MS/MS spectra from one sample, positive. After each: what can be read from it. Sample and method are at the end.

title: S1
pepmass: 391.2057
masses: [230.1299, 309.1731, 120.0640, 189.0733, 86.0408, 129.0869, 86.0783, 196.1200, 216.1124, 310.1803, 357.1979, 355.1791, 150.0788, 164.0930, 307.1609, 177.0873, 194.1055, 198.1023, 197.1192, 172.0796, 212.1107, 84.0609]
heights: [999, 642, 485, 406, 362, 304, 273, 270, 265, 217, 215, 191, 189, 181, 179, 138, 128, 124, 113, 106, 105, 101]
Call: Ion formula probably C17H31N2O8+. A better scan would help confirm this. Observed at 2.2 min.

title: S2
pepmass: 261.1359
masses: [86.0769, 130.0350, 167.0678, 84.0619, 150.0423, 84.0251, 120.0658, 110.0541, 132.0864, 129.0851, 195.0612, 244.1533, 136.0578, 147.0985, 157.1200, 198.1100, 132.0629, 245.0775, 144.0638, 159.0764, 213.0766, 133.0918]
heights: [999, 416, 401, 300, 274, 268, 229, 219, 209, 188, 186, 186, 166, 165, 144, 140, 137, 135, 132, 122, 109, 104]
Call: Formula: undetermined. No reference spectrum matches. Observed at 2.2 min.

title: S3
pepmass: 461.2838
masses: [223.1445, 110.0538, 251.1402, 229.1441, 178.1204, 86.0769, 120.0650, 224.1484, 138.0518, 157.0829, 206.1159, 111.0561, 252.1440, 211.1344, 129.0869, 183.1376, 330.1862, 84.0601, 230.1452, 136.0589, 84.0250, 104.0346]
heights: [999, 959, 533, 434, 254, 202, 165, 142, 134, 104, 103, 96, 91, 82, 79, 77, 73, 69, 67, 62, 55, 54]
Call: Fragments with one fitting formula: 120.0650 C4H10NO3+, 104.0346 C3H6NO3+. Formula: undetermined. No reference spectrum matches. Observed at 2.5 min.

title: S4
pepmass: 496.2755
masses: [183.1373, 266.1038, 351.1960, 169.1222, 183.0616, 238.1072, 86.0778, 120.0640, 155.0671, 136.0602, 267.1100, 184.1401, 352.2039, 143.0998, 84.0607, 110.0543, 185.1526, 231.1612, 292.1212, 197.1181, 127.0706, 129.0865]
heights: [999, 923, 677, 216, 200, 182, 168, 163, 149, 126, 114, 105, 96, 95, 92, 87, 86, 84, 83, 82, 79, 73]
ann: ["C11H19O2+", null, "C21H25N3O2+•", "C10H17O2+", "C4H11N2O6+", "C12H16NO4+", null, null, "C3H11N2O5+", "C4H10NO4+", null, null, "C21H26N3O2+", null, null, null, null, "C13H19N4+", null, "C11H17O3+", null, null]
Call: C23H38N5O7+; most likely C23H37N5O7 as [M+H]+. No structure assigned. A better scan would help confirm this. Observed at 2.8 min.

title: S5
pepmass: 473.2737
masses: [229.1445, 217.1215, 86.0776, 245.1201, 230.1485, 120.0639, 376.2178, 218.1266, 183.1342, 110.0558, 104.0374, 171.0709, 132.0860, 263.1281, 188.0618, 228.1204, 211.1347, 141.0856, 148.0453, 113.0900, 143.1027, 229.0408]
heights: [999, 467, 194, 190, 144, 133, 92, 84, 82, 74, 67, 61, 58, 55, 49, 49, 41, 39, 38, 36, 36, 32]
ann: [null, "C14H17O2+", null, "C18H15N+•", null, null, null, null, null, null, null, null, null, "C15H19O4+", null, null, null, null, null, null, null, null]
Call: Ion formula probably C25H37N4O5+. A better scan would help confirm this. Observed at 2.8 min.
Structure candidates for C25H36N4O5 [M+H]+, most likely first: CCC(C)C(NC(=O)C1CCCN1C(=O)C(Cc1ccccc1)NC(=O)C1CCCN1)C(=O)O (in silico): 0.12; none of these: 0.88

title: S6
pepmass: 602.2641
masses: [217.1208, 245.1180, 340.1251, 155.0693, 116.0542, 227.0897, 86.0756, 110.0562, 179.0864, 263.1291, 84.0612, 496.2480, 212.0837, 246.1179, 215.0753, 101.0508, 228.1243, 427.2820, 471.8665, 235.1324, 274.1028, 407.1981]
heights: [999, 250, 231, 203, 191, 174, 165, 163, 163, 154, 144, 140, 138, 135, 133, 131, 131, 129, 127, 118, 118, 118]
ann: ["C12H15N3O+•", "C15H17O3+", "C13H18N5O6+", "C8H11O3+", null, "C15H15S+", null, null, "C14H11+", null, null, null, null, "C14H18N2S+•", null, null, null, null, null, "C14H19O3+", "C10H16N3O6+", null]
Call: C29H40N5O7S+; most likely C29H39N5O7S as [M+H]+. No structure assigned. A better scan would help confirm this. Observed at 3.2 min.
Structure candidates for C29H39N5O7S [M+H]+, most likely first: CSCCC(NC(=O)C1CCC(=O)N1)C(=O)N1CCCC1C(=O)NC(Cc1ccccc1)C(=O)N1CCCC1C(=O)O (in silico): 0.20; none of these: 0.80

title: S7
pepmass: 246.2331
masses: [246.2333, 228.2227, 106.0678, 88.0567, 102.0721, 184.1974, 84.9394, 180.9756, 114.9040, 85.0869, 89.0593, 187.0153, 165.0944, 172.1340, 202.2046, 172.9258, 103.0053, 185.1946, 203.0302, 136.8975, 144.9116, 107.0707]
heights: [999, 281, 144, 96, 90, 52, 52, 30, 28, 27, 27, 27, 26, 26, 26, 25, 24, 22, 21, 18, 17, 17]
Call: Losses from the precursor: H2O to 228.2227. Formula: undetermined. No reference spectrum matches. Observed at 3.6 min.

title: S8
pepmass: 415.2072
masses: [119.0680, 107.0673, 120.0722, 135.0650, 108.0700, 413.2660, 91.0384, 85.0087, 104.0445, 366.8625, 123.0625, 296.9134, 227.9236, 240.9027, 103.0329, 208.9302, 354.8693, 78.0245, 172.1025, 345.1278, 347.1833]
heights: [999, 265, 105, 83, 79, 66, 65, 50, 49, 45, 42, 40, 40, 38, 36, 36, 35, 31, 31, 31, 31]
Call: Ion formula probably C22H32NaO6+. A better scan would help confirm this. Observed at 5.3 min.

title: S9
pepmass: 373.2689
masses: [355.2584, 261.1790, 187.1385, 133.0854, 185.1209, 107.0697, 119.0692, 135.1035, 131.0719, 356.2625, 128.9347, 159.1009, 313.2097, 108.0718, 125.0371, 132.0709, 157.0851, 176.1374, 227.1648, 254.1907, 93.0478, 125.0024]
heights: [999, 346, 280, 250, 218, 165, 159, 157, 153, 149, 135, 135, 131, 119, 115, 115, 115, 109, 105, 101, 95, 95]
ann: ["C19H35N2O4+ (loss of H2O)", null, null, null, "C13H15N+•", "C4H11O3+", null, "C9H13N+•", "C9H9N+•", null, null, "C8H15O3+", null, null, null, null, "C8H13O3+", null, "C13H23O3+", "C18H24N+", null, null]
Call: Ion formula probably C19H37N2O5+. Observed at 5.5 min.
Structure candidates for C19H36N2O5 [M+H]+, most likely first: Lipoxamycin, CC(C)CCCC(=O)CCCCCCC(=O)CCN(O)C(=O)C(N)CO: 0.44; 2-amino-N-(3,10-dioxohexadecyl)-N,3-dihydroxypropanamide, CCCCCCC(=O)CCCCCCC(=O)CCN(O)C(=O)C(N)CO: 0.04; none of these: 0.52

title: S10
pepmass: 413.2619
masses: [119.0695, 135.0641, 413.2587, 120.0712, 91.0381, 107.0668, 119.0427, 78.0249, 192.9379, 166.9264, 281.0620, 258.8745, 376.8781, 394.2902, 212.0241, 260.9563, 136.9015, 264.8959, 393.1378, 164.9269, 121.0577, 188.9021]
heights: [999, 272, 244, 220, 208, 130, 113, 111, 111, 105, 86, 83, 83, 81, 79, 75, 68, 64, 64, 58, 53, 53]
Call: Fragments with one fitting formula: 119.0695 C5H11O3+, 91.0381 C3H7O3+. Formula: undetermined. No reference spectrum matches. Observed at 5.5 min.

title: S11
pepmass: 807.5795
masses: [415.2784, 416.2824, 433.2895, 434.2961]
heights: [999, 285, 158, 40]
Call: Ion formula probably C48H80NaO8+. Observed at 5.7 min.

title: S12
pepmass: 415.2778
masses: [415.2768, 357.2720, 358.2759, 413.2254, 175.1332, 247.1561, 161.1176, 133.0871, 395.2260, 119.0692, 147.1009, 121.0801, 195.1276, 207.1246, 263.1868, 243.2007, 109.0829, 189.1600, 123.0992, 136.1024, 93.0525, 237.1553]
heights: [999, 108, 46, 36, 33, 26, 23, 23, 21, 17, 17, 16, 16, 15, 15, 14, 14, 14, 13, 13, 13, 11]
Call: Fragments with one fitting formula: 161.1176 C8H17O3+. Formula: undetermined. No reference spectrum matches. Observed at 5.7 min.

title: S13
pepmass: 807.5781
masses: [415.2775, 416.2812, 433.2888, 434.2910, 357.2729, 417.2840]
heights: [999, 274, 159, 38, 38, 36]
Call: Ion formula probably C48H80NaO8+. A better scan would help confirm this. Much of the strong signal is not assigned to this ion. Observed at 5.7 min.

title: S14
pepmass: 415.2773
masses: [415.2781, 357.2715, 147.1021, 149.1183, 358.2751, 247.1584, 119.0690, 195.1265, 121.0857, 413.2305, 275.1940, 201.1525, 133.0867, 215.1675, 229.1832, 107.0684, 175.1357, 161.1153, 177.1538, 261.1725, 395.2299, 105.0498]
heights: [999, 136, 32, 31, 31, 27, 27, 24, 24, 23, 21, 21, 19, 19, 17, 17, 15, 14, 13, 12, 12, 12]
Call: Fragments with one fitting formula: 147.1021 C7H15O3+, 133.0867 C6H13O3+, 121.0857 C5H13O3+. Formula: undetermined. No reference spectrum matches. Observed at 5.8 min.

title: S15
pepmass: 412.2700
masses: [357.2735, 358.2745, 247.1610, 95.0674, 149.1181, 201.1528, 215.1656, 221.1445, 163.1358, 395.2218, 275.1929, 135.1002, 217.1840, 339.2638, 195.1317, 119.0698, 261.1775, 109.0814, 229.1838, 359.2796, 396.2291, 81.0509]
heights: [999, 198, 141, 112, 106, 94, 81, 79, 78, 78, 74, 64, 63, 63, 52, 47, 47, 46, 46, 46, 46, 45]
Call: Ion formula probably C22H38NO6+. A better scan would help confirm this. Much of the strong signal is not assigned to this ion. Observed at 5.8 min.

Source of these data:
Instrument: maXis
Run details: time: 72 h anaerobic incubation; medium: reinforced clostridial medium with bile salts; method: polar C18 reverse phase, positive ESI, maXis Q-ToF; run type: medium control; strain: Gardnerella vaginalis JCP8017A; extract: methanol
Title: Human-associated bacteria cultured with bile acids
